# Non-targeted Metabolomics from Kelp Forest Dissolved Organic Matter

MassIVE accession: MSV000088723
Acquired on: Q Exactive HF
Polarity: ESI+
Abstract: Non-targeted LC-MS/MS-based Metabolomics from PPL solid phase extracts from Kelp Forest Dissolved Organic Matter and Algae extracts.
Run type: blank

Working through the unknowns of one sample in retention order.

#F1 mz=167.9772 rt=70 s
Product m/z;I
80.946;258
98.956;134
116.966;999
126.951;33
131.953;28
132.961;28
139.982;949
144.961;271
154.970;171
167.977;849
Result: Reads as inorganic or metal-containing ion.

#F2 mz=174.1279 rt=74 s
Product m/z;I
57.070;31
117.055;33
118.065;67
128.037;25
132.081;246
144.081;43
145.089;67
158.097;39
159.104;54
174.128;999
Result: Tentatively 2,2,4-Trimethyl-1,2-dihydroquinoline, CC1=CC(C)(C)Nc2ccccc21 (C12H15N, [M+H]+). Class: Quinolines and derivatives.
Assigned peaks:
  57.070 = C4H9+
  118.065 = C8H8N+ (C4H8 lost)
  132.081 = C9H10N+ (C3H6 lost)
  144.081 = C10H10N+ (C2H6 lost)
  145.089 = C10H11N+•
  158.097 = C11H12N+ (CH4 lost)
  159.104 = C11H13N+•
  174.128 = C12H16N+ (precursor)
Candidates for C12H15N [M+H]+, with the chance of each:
  2,2,4-Trimethyl-1,2-dihydroquinoline, CC1=CC(C)(C)Nc2ccccc21 (59%)
  not listed (41%)

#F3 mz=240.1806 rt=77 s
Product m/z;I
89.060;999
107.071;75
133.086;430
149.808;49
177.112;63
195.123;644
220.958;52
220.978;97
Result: [M+NH4]+ of C10H22O5, probably 3,6,9,12-Tetraoxatetradecan-1-ol, CCOCCOCCOCCOCCO. Class: Organooxygen compounds.
Assigned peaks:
  89.060 = C4H9O2+
  107.071 = C4H11O3+
  177.112 = C8H17O4+ (C2H9NO lost)
  195.123 = C8H19O5+ (C2H7N lost)
Candidates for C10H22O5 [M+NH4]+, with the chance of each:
  3,6,9,12-Tetraoxatetradecan-1-ol, CCOCCOCCOCCOCCO (75%)
  not listed (25%)

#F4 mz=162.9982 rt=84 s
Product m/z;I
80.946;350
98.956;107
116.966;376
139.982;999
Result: Reads as inorganic or metal-containing ion.

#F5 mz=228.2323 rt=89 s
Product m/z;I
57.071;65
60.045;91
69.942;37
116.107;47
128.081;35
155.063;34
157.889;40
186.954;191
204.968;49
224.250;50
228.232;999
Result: Tentative composition C14H30NO+.

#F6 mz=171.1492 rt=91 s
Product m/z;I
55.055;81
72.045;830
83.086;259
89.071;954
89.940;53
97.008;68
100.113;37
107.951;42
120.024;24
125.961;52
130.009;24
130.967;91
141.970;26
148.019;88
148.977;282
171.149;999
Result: Ion C9H19N2O+, likely [M+H]+ of C9H18N2O; structure open.
Assigned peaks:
  55.055 = C4H7+
  72.045 = C3H6NO+ (C6H13N lost)
  83.086 = C6H11+ (C3H8N2O lost)
  89.071 = C3H9N2O+ (C6H10 lost)
  171.149 = C9H19N2O+ (precursor)
Candidates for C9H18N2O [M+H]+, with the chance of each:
  3-Cyclohexyl-1,1-dimethylurea, CN(C)C(=O)NC1CCCCC1 (39%)
  not listed (61%)

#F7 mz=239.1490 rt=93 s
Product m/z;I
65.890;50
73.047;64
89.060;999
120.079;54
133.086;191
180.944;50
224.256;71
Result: Tentatively pentaethylene glycol, OCCOCCOCCOCCOCCO (C10H22O6, [M+H]+).
Assigned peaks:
  89.060 = C4H9O2+
  133.086 = C6H13O3+
Candidates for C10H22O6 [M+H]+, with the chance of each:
  pentaethylene glycol, OCCOCCOCCOCCOCCO (69%)
  not listed (31%)

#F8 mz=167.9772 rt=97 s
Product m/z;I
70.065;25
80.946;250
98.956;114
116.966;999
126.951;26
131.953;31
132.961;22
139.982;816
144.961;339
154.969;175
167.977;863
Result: Reads as inorganic or metal-containing ion.

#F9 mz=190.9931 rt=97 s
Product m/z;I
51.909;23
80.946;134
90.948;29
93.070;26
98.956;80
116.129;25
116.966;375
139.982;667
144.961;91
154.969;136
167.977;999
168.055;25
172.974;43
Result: Reads as inorganic or metal-containing ion.

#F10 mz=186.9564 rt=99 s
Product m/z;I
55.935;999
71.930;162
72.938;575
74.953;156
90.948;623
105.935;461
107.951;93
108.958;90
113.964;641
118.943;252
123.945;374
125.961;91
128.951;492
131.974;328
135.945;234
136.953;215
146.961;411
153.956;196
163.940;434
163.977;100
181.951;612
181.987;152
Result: Reads as inorganic or metal-containing ion.

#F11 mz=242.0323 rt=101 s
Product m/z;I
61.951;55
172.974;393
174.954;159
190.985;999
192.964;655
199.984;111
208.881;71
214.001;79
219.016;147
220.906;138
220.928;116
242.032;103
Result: Reads as inorganic or metal-containing ion.

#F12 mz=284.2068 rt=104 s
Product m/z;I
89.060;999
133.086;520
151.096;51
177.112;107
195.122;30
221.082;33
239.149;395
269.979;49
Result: Tentatively 3,6,9,12,15-Pentaoxaheptadecan-1-ol, CCOCCOCCOCCOCCOCCO (C12H26O6, [M+NH4]+). Class: Organooxygen compounds.
Assigned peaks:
  89.060 = C4H9O2+
  133.086 = C6H13O3+
  151.096 = C6H15O4+
  239.149 = C10H23O6+ (C2H7N lost)
Candidates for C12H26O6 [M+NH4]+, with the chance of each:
  3,6,9,12,15-Pentaoxaheptadecan-1-ol, CCOCCOCCOCCOCCOCCO (54%)
  not listed (46%)

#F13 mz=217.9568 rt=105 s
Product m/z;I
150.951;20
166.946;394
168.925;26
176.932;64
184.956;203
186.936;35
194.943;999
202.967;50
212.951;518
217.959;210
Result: Reads as inorganic or metal-containing ion.

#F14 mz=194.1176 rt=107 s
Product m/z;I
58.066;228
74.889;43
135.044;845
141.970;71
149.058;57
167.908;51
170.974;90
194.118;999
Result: Tentatively (4-carboxyphenyl)methyl-trimethylazanium, C[N+](C)(C)Cc1ccc(C(=O)O)cc1 (C11H16NO2, [M]+).
Assigned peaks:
  58.066 = C3H8N+
  135.044 = C8H7O2+ (C3H9N lost)
  194.118 = C11H16NO2+ (precursor)
Candidates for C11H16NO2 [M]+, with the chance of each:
  (4-carboxyphenyl)methyl-trimethylazanium, C[N+](C)(C)Cc1ccc(C(=O)O)cc1 (56%)
  (3-carboxyphenyl)methyl-trimethylazanium, C[N+](C)(C)Cc1cccc(C(=O)O)c1 (6%)
  not listed (38%)

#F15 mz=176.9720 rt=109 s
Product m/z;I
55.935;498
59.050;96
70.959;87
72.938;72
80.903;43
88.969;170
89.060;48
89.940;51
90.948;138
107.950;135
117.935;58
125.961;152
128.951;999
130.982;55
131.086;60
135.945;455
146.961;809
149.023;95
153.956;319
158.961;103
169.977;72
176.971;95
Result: Reads as inorganic or metal-containing ion.

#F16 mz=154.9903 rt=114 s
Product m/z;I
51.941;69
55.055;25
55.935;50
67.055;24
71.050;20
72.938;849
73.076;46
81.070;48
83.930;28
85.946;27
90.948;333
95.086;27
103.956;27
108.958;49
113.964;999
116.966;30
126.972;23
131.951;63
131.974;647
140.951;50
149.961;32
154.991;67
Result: Reads as inorganic or metal-containing ion.

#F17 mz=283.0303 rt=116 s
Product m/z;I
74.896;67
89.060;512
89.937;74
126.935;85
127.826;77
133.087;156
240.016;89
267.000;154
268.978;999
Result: Formula: undetermined. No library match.

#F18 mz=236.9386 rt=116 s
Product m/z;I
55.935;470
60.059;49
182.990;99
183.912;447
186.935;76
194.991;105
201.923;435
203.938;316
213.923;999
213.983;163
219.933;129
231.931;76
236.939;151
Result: Reads as inorganic or metal-containing ion.

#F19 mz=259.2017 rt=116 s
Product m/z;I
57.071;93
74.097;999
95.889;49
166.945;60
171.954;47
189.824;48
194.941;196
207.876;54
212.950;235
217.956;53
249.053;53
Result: Tentative composition C13H27N2O3+.
Assigned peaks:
  57.071 = C4H9+
  74.097 = C4H12N+

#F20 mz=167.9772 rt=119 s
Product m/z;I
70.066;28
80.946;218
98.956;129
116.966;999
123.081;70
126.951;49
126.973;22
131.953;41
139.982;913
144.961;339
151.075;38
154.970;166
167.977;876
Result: Reads as inorganic or metal-containing ion.

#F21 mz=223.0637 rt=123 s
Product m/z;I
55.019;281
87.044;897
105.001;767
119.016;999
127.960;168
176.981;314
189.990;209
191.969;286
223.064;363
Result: Tentatively methyl 3-(3-methoxy-3-oxopropyl)sulfinylpropanoate, COC(=O)CCS(=O)CCC(=O)OC (C8H14O5S, [M+H]+).
Assigned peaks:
  55.019 = C3H3O+
  87.044 = C4H7O2+
  105.001 = C3H5O2S+
  119.016 = C4H7O2S+
  223.064 = C8H15O5S+ (precursor)
Candidates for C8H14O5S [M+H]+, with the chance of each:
  methyl 3-(3-methoxy-3-oxopropyl)sulfinylpropanoate, COC(=O)CCS(=O)CCC(=O)OC (50%)
  not listed (50%)

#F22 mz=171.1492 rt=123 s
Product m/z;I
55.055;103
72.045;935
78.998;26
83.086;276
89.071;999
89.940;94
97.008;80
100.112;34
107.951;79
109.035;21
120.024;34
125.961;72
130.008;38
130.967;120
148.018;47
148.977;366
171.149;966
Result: Ion C9H19N2O+, likely [M+H]+ of C9H18N2O; structure open.
Assigned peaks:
  55.055 = C4H7+
  72.045 = C3H6NO+ (C6H13N lost)
  83.086 = C6H11+ (C3H8N2O lost)
  89.071 = C3H9N2O+ (C6H10 lost)
  171.149 = C9H19N2O+ (precursor)
Candidates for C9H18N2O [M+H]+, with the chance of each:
  3-Cyclohexyl-1,1-dimethylurea, CN(C)C(=O)NC1CCCCC1 (39%)
  not listed (61%)
